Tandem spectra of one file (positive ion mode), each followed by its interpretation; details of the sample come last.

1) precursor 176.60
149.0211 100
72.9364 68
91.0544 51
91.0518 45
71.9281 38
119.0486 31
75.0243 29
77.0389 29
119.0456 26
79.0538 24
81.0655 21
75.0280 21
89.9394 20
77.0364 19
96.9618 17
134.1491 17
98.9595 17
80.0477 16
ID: Reads as inorganic or metal-containing ion. This scan alone may not settle the call. RT = 7.8 min

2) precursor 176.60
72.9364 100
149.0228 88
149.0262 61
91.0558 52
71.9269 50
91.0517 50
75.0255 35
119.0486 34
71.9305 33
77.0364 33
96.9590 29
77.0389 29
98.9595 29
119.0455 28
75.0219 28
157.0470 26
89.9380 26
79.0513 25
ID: Reads as inorganic or metal-containing ion. This scan alone may not settle the call. RT = 7.8 min

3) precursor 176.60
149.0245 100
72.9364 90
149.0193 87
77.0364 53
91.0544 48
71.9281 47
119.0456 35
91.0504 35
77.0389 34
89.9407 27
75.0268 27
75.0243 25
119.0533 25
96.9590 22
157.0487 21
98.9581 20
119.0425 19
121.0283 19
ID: Reads as inorganic or metal-containing ion. This scan alone may not settle the call. RT = 7.8 min

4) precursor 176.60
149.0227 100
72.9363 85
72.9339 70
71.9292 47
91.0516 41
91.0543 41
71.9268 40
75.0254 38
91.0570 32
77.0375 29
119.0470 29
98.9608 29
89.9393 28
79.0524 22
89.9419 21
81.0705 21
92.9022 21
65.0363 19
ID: Reads as inorganic or metal-containing ion. This scan alone may not settle the call. RT = 7.9 min

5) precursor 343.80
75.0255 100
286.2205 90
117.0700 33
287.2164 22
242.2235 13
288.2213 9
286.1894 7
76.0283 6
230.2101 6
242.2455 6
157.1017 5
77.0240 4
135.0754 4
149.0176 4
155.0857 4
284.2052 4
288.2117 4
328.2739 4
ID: Small ions: 117.0700 C9H9+. RT = 7.8 min

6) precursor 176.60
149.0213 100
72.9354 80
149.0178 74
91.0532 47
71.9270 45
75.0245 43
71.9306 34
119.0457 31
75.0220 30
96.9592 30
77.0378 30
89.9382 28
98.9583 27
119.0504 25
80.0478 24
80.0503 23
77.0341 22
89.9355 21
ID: Reads as inorganic or metal-containing ion. This scan alone may not settle the call. RT = 7.9 min

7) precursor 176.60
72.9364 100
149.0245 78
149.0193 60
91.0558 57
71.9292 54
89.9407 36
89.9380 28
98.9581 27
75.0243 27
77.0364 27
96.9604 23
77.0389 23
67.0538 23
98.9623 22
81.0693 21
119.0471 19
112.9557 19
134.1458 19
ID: Reads as inorganic or metal-containing ion. This scan alone may not settle the call. RT = 7.8 min

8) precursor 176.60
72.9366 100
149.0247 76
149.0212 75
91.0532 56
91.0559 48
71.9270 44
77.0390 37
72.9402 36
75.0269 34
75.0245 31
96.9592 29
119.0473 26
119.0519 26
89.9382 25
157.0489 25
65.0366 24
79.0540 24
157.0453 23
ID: Reads as inorganic or metal-containing ion. This scan alone may not settle the call. RT = 7.8 min

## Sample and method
Organism listed for the study: Water
Material: river water passive sampler extract
Method: in-house method, reversed-phase LC-HRMS
Tags: Network
Repository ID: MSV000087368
